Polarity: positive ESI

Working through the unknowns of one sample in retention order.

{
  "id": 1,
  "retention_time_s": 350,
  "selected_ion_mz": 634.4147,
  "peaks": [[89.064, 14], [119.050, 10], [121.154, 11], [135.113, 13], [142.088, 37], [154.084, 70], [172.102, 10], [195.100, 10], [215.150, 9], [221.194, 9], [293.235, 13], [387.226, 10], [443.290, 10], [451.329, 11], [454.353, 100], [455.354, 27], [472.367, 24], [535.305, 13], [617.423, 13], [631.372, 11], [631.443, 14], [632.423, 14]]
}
Precursor loses C6H12O6 to 454.353.

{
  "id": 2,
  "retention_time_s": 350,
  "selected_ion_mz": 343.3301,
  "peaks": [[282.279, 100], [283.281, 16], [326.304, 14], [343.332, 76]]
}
Tentative composition C20H43N2O2+. This scan alone may not settle the call. (p = 0.78).
Assigned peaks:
  343.332 precursor
  326.304 C20H40NO2+ (loss of NH3)
  282.279 C18H36NO+ (loss of C2H7NO)

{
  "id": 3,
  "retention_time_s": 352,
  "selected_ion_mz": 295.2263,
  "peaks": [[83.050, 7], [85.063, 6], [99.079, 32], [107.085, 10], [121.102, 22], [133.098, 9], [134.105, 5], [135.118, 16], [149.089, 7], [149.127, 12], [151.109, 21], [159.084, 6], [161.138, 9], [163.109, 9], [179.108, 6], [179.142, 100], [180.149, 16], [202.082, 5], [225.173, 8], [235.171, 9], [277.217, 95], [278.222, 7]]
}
The ion is C18H31O3+. This scan alone may not settle the call.

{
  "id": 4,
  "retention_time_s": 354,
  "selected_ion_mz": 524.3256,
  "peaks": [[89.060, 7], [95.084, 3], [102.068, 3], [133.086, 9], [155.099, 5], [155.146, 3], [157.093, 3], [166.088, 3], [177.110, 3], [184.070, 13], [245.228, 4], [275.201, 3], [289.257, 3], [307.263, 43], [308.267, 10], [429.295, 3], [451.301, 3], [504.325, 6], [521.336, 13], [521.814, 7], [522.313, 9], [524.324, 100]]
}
Low-mass fragments fit 133.086 C6H13O3+, 89.060 C4H9O2+. Possible markers: 133.086 (polyethylene glycol unit), 89.060 (polyethylene glycol unit).

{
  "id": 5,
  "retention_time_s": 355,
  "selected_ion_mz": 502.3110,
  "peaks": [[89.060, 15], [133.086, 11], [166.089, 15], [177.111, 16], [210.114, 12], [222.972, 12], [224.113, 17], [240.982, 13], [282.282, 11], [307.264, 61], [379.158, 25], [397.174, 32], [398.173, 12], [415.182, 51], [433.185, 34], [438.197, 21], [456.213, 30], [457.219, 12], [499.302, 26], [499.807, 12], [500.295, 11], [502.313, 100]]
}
Tentative composition C27H45NNaO6+. This scan alone may not settle the call. Much of the strong signal is not assigned to this ion.

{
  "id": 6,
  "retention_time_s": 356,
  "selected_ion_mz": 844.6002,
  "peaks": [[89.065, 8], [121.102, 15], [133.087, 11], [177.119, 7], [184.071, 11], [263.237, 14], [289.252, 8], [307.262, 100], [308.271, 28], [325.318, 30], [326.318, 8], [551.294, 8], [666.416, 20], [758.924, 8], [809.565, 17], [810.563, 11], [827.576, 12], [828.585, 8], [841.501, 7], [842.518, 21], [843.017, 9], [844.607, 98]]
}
Precursor loses H2O + NH3 to 809.565. Low-mass fragments fit 121.102 C9H13+.

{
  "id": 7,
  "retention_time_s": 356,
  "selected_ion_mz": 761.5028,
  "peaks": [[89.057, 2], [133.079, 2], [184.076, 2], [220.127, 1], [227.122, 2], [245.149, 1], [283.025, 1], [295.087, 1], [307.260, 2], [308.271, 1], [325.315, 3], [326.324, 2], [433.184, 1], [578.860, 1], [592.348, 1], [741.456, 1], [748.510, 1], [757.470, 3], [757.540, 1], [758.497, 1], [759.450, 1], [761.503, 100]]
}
No confident match or formula.

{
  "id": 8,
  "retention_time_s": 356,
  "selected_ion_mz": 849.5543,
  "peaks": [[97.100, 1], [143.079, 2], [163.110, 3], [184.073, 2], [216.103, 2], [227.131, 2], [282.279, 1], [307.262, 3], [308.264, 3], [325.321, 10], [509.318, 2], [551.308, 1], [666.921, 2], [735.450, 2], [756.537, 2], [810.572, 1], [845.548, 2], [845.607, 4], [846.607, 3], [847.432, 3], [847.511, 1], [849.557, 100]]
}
Low-mass fragments fit 97.100 C7H13+.

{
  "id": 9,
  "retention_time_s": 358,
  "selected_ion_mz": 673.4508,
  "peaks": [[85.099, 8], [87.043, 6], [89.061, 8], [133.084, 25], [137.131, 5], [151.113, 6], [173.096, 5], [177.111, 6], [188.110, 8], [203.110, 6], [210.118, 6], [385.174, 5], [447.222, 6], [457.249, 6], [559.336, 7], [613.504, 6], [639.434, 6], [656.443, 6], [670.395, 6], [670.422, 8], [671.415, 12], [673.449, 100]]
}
Tentative composition C34H66NaO11+. The call may need more than this one scan.

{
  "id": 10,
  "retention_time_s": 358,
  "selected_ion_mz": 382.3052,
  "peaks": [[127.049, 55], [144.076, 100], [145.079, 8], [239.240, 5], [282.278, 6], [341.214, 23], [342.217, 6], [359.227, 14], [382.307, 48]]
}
Tentative composition C21H40N3O3+. This scan alone may not settle the call. (p = 0.79).
Assigned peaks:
  382.307 precursor
  282.278 C18H36NO+ (loss of C3H4N2O2)
  144.076 C5H10N3O2+
  127.049 C5H7N2O2+

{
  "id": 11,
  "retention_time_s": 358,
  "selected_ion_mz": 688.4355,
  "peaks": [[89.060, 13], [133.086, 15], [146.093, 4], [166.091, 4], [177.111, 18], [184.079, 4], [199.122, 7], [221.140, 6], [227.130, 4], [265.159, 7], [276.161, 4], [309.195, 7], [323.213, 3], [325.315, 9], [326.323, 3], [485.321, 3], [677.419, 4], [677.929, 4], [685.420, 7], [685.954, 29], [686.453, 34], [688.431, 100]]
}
Low-mass fragments fit 133.086 C6H13O3+, 89.060 C4H9O2+. Possible markers: 133.086 (polyethylene glycol unit), 89.060 (polyethylene glycol unit).

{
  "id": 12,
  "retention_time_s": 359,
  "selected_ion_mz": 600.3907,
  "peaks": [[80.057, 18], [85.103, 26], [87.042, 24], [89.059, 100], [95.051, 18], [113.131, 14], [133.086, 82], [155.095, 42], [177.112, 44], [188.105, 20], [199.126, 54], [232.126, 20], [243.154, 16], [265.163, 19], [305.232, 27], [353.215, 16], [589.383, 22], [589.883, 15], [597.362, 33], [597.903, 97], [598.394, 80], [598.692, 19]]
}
Low-mass fragments fit 133.086 C6H13O3+, 89.059 C4H9O2+. Possible markers: 133.086 (polyethylene glycol unit), 89.059 (polyethylene glycol unit).

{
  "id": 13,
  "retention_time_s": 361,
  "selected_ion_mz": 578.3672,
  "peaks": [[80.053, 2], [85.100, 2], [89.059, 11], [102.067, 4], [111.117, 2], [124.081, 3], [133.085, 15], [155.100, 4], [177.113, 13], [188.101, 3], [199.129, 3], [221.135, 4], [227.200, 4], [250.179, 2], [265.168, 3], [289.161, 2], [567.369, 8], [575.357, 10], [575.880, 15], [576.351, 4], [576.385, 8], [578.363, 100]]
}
Low-mass fragments fit 111.117 C8H15+.

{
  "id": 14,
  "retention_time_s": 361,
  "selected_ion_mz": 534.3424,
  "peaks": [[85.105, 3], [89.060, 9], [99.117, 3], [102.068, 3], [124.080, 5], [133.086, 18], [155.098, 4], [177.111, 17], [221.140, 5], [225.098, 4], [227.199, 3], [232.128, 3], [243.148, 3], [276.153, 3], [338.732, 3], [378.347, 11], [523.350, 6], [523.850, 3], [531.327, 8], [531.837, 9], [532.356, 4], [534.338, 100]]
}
Low-mass fragments fit 133.086 C6H13O3+, 99.117 C7H15+, 89.060 C4H9O2+. Possible markers: 133.086 (polyethylene glycol unit), 89.060 (polyethylene glycol unit).

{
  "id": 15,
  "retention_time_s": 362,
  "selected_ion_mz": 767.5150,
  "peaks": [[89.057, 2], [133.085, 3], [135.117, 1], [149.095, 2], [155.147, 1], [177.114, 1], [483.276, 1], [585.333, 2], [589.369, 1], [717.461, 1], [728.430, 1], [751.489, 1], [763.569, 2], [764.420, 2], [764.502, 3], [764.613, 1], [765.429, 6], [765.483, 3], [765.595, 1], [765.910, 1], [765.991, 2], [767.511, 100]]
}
Tentative composition C37H76NaO14+. This ion alone may not settle the call.
